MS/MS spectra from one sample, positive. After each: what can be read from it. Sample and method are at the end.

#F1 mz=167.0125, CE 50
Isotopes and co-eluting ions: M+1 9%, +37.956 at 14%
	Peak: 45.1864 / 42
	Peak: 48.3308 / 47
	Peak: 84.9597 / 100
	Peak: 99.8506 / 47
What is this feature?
Probably not a sample metabolite as such: calcium adduct ion, CaC5H7N2O2+. This scan alone may not settle the call. Estimated probability 0.85. RT = 1.0 min

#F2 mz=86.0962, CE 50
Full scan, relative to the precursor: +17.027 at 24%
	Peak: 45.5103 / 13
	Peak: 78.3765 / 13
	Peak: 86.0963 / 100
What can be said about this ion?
Composition C5H12N+; not identified further. This scan alone may not settle the call. RT = 1.0 min

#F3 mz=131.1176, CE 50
	Peak: 53.0173 / 12
	Peak: 57.0698 / 21 C4H9+ (loss of C2H6N2O)
	Peak: 58.0731 / 25
	Peak: 74.0964 / 21 C4H12N+ (loss of C2H3NO)
	Peak: 88.0756 / 21 C4H10NO+ (loss of C2H5N)
	Peak: 131.1179 / 100 C6H15N2O+ precursor
Which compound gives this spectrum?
C6H15N2O+; most likely C6H14N2O as [M+H]+. No structure assigned. Estimated probability 0.87. The spectrum may be mixed. RT = 1.0 min.
Chance of each structure for C6H14N2O [M+H]+: 0.10 2-amino-N-methyl-N-propan-2-ylacetamide, CC(C)N(C)C(=O)CN; 0.05 N-(1-aminoethyl)butanamide, CCCC(=O)NC(C)N; 0.85 not listed

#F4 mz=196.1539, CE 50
	Peak: 45.0334 / 100 C2H5O+
	Peak: 46.0367 / 30
	Peak: 46.0652 / 21
	Peak: 89.0596 / 15 C4H9O2+
	Peak: 90.0629 / 27
	Peak: 143.0147 / 11
	Peak: 184.0685 / 12
Annotation?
Ion formula probably C8H22NO4+. Estimated probability 0.79. The spectrum may be mixed. RT = 1.0 min

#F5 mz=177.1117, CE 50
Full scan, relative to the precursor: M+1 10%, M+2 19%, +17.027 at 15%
	Peak: 45.0335 / 100 C2H5O+
	Peak: 57.6866 / 29
Which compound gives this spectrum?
C8H17O4+; most likely C8H16O4 as [M+H]+. No structure assigned. This scan alone may not settle the call. Estimated probability 0.77. RT = 1.0 min.
Chance of each structure for C8H16O4 [M+H]+: 0.39 12-Crown-4, C1COCCOCCOCCO1; 0.26 Metaldehyde, CC1OC(C)OC(C)OC(C)O1; 0.05 2,7-dimethyl-1,3,6,8-tetraoxecane, CC1OCCOC(C)OCCO1; 0.03 2-methyl-1,3,6,9-tetraoxacycloundecane, CC1OCCOCCOCCO1; 0.27 not listed

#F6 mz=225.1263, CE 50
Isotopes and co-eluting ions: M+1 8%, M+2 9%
	Peak: 58.0649 / 94 C3H8N+
	Peak: 94.9805 / 47 CH3O3S+
	Peak: 168.0688 / 82 C5H14NO3S+ (loss of C3H7N)
	Peak: 225.1268 / 100 C8H21N2O3S+ precursor
What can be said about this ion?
C8H21N2O3S+; most likely C8H20N2O3S as [M+H]+. No structure assigned. Estimated probability 0.76. RT = 1.0 min

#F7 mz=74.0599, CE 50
	Peak: 46.0650 / 100 C2H8N+ (loss of CO)
	Peak: 56.0492 / 7 C3H6N+ (loss of H2O)
	Peak: 57.0698 / 35
	Peak: 74.0599 / 25 C3H8NO+ precursor
Which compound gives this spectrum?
C3H8NO+; most likely C3H7NO as [M+H]+. No structure assigned. Estimated probability 0.98. The spectrum may be mixed. RT = 1.0 min.
Chance of each structure for C3H7NO [M+H]+: 0.49 Dimethylformamide, CN(C)C=O; 0.11 N-Methylacetamide, CNC(C)=O; 0.40 not listed

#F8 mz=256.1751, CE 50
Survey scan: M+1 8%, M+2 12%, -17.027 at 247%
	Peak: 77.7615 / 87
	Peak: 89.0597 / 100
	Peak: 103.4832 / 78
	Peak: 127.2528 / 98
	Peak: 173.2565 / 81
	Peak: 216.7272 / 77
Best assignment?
Composition C10H26NO6+; not identified further. Another ion of the same compound would help confirm this. Some main peaks are unassigned, so the spectrum may be mixed. RT = 1.0 min

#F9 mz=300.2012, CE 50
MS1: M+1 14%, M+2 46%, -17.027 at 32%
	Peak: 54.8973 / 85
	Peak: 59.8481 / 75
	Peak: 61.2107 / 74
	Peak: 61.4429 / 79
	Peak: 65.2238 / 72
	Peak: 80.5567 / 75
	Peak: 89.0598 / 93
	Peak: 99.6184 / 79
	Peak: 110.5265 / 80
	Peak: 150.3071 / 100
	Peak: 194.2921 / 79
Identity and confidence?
Composition C12H30NO7+; not identified further. Another ion of the same compound would help confirm this. Some main peaks are unassigned, so the spectrum may be mixed. RT = 1.0 min

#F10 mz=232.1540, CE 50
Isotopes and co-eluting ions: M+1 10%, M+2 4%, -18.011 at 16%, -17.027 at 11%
	Peak: 68.5255 / 14
	Peak: 85.0283 / 100 C4H5O2+
	Peak: 132.2377 / 15
	Peak: 141.5318 / 12
	Peak: 147.3815 / 15
	Peak: 168.8123 / 13
	Peak: 229.9822 / 12
What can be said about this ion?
Composition C11H22NO4+; not identified further. Estimated probability 0.95. RT = 1.0 min

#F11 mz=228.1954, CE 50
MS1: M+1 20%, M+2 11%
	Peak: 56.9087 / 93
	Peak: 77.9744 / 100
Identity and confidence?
Composition C13H26NO2+; not identified further. This scan alone may not settle the call. Some main peaks are unassigned, so the spectrum may be mixed. RT = 1.0 min

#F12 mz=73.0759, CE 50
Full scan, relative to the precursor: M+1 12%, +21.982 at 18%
	Peak: 56.0495 / 82 C3H6N+ (loss of NH3)
	Peak: 64.2697 / 31
	Peak: 73.0762 / 100 C3H9N2+ precursor
Best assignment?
C3H9N2+; most likely C3H8N2 as [M+H]+. No structure assigned. This scan alone may not settle the call. Estimated probability 0.73. RT = 1.0 min.
Chance of each structure for C3H8N2 [M+H]+: 0.14 Pyrazolidine, C1CNNC1; 0.07 imidazolidine, C1CNCN1; 0.03 3-methylaziridin-2-amine, CC1NC1N; 0.76 not listed

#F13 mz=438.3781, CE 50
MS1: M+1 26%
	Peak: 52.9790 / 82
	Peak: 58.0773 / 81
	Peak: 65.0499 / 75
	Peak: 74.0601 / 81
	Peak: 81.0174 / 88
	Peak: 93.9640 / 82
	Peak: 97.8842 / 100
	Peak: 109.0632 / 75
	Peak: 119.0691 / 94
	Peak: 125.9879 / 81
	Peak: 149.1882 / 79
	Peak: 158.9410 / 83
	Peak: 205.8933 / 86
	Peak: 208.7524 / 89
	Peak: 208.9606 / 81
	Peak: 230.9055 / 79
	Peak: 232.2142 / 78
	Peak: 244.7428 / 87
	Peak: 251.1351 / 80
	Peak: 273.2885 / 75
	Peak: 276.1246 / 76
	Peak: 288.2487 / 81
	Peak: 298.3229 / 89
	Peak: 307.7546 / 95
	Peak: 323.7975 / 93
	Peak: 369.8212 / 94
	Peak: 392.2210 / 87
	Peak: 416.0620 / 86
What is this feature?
Composition C23H52NO6+; not identified further. This scan alone may not settle the call. Some main peaks are unassigned, so the spectrum may be mixed. RT = 1.0 min

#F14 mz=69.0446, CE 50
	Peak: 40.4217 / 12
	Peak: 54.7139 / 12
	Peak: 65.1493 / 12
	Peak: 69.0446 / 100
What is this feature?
Composition C3H5N2+; not identified further. May be an in-source fragment. RT = 1.0 min

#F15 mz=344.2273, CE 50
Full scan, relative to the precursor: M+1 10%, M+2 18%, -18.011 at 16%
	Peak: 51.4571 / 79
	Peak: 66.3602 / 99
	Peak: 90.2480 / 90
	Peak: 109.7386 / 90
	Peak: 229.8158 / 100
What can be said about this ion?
Ion formula probably C14H34NO8+. This scan alone may not settle the call. Some main peaks are unassigned, so the spectrum may be mixed. RT = 1.0 min

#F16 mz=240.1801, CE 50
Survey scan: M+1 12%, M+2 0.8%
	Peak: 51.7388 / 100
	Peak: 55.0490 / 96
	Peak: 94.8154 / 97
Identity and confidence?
Composition C10H26NO5+; not identified further. This scan alone may not settle the call. Some main peaks are unassigned, so the spectrum may be mixed. RT = 1.0 min

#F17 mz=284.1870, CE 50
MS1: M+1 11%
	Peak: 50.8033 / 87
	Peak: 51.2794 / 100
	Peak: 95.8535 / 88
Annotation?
Ion formula probably C12H28NO6+. What was isolated is the M+2 isotope of that ion. RT = 1.0 min

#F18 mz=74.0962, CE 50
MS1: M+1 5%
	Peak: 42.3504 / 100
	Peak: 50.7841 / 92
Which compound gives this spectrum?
Ion formula probably C4H12N+. This scan alone may not settle the call. Some main peaks are unassigned, so the spectrum may be mixed. RT = 1.0 min

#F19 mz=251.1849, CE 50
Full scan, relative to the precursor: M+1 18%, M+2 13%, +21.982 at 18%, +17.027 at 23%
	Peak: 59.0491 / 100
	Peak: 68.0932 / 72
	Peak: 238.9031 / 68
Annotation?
Composition C12H27O5+; not identified further. This scan alone may not settle the call. Some main peaks are unassigned, so the spectrum may be mixed. RT = 1.0 min

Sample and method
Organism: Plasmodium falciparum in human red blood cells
Mass spectrometer: Thermo Orbitrap Exploris 240
Time: 8 h
Treatment: vehicle (DMSO)
Strain: PfD7-GFP
Material: red blood cells
Health: infected
This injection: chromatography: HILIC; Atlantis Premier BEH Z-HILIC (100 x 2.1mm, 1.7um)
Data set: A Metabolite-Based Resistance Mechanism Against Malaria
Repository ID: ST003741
